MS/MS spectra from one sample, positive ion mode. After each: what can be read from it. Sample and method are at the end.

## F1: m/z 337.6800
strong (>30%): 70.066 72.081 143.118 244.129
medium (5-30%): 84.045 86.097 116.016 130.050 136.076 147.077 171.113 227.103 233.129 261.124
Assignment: Fragments with one fitting formula: 136.076 C8H10NO+, 130.050 C5H8NO3+, 86.097 C5H12N+, 84.045 C4H6NO+, 72.081 C4H10N+, 70.066 C4H8N+. Commonly read as 70.066 (proline immonium), though other structures fit. Formula: undetermined. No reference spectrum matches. RT 191 s.

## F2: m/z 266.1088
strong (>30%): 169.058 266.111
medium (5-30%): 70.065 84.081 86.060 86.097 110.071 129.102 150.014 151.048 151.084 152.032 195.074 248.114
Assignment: Fragments with one fitting formula: 110.071 C5H8N3+. Commonly read as 110.071 (histidine immonium), though other structures fit. Formula: undetermined. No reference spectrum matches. RT 38 s.

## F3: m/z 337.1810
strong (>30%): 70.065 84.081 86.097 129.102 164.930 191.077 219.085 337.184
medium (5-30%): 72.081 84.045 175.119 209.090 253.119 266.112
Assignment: Fragments with one fitting formula: 129.102 C6H13N2O+, 86.097 C5H12N+, 84.081 C5H10N+, 84.045 C4H6NO+, 72.081 C4H10N+, 70.065 C4H8N+. Commonly read as 86.097 (leucine or isoleucine immonium), 84.081 (lysine or pipecolate immonium), 70.065 (proline immonium), though other structures fit. Formula: undetermined. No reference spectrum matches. RT 38 s.

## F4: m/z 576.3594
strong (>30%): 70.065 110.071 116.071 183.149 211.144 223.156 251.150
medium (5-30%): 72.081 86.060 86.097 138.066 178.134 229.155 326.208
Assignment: Fragments with one fitting formula: 138.066 C6H8N3O+, 116.071 C5H10NO2+, 110.071 C5H8N3+, 86.097 C5H12N+, 86.060 C4H8NO+, 72.081 C4H10N+, 70.065 C4H8N+. Commonly read as 110.071 (histidine immonium), 86.097 (leucine or isoleucine immonium), 70.065 (proline immonium), though other structures fit. Formula: undetermined. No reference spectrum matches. RT 257 s.

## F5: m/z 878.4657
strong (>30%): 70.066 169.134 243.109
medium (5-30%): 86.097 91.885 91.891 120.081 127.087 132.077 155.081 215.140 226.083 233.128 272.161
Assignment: Fragments with one fitting formula: 169.134 C9H17N2O+, 155.081 C7H11N2O2+, 127.087 C6H11N2O+, 120.081 C8H10N+, 86.097 C5H12N+, 70.066 C4H8N+. Commonly read as 70.066 (proline immonium), though other structures fit. Formula: undetermined. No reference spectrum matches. RT 347 s.

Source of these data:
Species: Bacteroides thetaiotaomicron
MS platform: Q Exactive
Preparation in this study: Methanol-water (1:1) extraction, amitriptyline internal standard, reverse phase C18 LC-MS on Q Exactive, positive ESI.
Sample metadata: setting: anaerobic; strain: VPI-5482; dose: 100 uL; time: 12 h; medium: diluted BHI; extract: methanol-water (1:1); treatment: none (BHI only); method: C18 reverse phase, positive ESI, Q Exactive; material: culture supernatant
Dataset: Bacteroides thetaiotaomicron
